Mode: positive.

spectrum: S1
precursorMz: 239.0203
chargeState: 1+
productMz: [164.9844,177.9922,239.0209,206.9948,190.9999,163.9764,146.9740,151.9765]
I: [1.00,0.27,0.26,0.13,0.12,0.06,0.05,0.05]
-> Probably not a sample metabolite as such: iron adduct ion, FeC6H15O6+. Elutes at 0.8 min.

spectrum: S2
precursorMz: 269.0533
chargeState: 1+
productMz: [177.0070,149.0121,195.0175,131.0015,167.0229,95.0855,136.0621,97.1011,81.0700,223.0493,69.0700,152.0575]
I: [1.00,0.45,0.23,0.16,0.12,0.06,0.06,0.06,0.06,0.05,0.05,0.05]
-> Likely metal adduct ion. Elutes at 0.8 min.

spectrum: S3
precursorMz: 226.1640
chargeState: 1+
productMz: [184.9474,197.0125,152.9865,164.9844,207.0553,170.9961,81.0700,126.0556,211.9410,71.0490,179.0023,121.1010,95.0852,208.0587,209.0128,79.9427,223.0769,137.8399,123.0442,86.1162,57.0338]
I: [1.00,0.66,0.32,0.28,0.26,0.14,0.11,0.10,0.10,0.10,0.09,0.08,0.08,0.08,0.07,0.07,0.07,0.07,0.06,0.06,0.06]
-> Small ions: 121.1010 C9H13+, 95.0852 C7H11+, 81.0700 C6H9+. Elutes at 0.8 min.

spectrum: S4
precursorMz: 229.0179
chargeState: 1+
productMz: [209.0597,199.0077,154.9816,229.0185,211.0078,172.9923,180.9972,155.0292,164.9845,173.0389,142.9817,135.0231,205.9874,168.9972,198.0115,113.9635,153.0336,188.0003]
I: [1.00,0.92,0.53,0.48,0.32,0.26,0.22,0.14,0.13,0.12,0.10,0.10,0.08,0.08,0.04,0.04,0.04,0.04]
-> Losses from the precursor: H2O to 211.0078, CH2O to 199.0077. Elutes at 0.9 min.

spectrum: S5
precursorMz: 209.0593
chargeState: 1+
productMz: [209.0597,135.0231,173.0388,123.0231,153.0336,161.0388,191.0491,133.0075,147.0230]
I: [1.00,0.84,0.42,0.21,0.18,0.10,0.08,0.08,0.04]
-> Probably not a sample metabolite as such: calcium adduct ion, CaC8H13N2O2+. This scan alone may not settle the call. Elutes at 0.9 min.

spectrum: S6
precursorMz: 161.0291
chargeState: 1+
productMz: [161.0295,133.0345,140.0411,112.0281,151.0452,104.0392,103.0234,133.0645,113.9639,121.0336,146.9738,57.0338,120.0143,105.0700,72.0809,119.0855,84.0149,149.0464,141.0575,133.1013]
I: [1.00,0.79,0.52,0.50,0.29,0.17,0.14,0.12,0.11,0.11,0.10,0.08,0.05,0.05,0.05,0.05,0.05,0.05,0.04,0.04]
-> Probably not a sample metabolite as such: magnesium adduct ion, MgC5H8NO2Na+. Elutes at 0.9 min.

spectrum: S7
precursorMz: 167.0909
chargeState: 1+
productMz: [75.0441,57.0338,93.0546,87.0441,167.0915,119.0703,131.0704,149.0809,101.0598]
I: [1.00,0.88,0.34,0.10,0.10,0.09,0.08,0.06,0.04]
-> Peaks explained: 131.0704 C6H11O3+, 119.0703 C5H11O3+, 93.0546 C3H9O3+, 87.0441 C4H7O2+, 75.0441 C3H7O2+, 57.0338 C3H5O+. Likely Diglycerol, OCC(O)COCC(O)CO (C6H14O5, [M+H]+). Likely class: Glycerolipids. Elutes at 0.9 min.
Possible structures for C6H14O5 [M+H]+ (probability): Diglycerol, OCC(O)COCC(O)CO, p=74%; something else, p=26%

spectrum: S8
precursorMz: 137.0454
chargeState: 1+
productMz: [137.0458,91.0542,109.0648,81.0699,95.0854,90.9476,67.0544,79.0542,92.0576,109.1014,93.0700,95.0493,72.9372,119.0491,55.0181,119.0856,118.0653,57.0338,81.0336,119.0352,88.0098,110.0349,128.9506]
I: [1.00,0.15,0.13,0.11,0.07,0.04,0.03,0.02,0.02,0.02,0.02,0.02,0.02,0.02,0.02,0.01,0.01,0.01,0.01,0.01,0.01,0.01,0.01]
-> Fragments: 119.0352 C5H3N4+, 55.0181 C3H3O+. Composition C5H5N4O+; not identified further. Elutes at 0.9 min.

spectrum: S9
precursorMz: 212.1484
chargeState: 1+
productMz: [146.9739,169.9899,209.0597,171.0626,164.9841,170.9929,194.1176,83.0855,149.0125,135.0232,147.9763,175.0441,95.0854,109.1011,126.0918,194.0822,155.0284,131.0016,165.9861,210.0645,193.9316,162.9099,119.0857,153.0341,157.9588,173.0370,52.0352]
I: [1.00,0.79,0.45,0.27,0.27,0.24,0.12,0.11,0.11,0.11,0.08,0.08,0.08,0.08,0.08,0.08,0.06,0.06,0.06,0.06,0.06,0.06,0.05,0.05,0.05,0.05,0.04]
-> Best ion formula, uncertain: C8H22NO5+. Another ion of the same compound would help confirm this. Much of the strong signal is not assigned to this ion. Elutes at 0.9 min.

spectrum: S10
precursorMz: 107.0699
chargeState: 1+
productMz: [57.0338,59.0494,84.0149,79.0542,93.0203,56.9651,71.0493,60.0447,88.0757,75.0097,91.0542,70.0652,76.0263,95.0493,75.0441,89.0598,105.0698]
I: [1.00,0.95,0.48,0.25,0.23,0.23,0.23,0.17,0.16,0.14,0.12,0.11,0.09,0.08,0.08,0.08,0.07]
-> Losses from the precursor: 2 H2O to 71.0493. Small ions: 70.0652 C4H8N+, 60.0447 C2H6NO+, 59.0494 C3H7O+. Elutes at 0.9 min.

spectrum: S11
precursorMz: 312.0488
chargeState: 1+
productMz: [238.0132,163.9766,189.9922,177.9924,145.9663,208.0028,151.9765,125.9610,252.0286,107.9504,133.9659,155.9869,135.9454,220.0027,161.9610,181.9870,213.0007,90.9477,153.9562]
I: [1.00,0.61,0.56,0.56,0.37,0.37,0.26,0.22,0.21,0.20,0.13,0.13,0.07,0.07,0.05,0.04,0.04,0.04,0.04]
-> Probably not a sample metabolite as such: iron adduct ion, FeC9H20O8+. Elutes at 0.9 min.

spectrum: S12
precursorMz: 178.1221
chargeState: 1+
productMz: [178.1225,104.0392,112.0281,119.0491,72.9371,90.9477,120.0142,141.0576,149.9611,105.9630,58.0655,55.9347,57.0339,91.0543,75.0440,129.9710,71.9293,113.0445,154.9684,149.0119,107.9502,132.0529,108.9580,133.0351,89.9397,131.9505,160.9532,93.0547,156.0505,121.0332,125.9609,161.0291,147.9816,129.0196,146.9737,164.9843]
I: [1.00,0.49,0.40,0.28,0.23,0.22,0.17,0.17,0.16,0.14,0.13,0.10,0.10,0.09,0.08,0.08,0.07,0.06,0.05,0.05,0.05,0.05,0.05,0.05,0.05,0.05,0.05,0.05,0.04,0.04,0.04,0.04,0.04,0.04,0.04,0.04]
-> Main product ions: 119.0491 C8H7O+, 91.0543 C7H7+, 58.0655 C3H8N+, 57.0339 C3H5O+. Composition C11H16NO+; not identified further. Much of the strong signal is not assigned to this ion. Elutes at 0.9 min.

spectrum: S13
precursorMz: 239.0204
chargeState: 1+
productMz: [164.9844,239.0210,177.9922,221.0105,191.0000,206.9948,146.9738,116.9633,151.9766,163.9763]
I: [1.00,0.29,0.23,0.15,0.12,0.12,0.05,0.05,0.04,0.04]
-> Probably not a sample metabolite as such: iron adduct ion, FeC6H15O6+. Elutes at 0.9 min.

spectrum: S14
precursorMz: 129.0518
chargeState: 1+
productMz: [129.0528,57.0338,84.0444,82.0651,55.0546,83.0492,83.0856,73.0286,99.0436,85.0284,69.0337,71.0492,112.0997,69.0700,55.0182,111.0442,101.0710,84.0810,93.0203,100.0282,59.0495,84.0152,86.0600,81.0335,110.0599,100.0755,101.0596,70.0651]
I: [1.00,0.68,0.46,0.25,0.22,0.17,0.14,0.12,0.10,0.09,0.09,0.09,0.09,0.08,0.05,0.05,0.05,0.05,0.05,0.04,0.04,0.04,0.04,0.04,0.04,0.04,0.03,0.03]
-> Main product ions: 73.0286 C3H5O2+, 69.0337 C4H5O+, 57.0338 C3H5O+, 55.0546 C4H7+. Best ion formula, uncertain: C4H10NaO3+. Elutes at 0.9 min.

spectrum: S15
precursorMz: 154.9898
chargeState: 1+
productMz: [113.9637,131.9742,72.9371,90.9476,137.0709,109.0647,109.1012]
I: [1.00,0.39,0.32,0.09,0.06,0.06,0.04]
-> Likely inorganic or metal-containing ion. Elutes at 1.0 min.

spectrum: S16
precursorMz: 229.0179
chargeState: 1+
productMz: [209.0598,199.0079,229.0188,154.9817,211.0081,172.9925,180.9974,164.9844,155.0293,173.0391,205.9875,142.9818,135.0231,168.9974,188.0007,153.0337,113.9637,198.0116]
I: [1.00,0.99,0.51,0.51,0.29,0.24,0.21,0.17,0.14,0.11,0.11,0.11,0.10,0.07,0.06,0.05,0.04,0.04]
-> Losses from the precursor: H2O to 211.0081, CH2O to 199.0079. Elutes at 1.0 min.

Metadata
Sample origin: Loxodonta africana
Instrument: Q Exactive
Study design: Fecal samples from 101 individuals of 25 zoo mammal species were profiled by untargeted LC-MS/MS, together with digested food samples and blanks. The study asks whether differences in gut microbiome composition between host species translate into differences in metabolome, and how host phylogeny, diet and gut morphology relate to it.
Extract: 50% methanol
Material: feces
Method: LC-MS/MS, Q Exactive, DDA
Project: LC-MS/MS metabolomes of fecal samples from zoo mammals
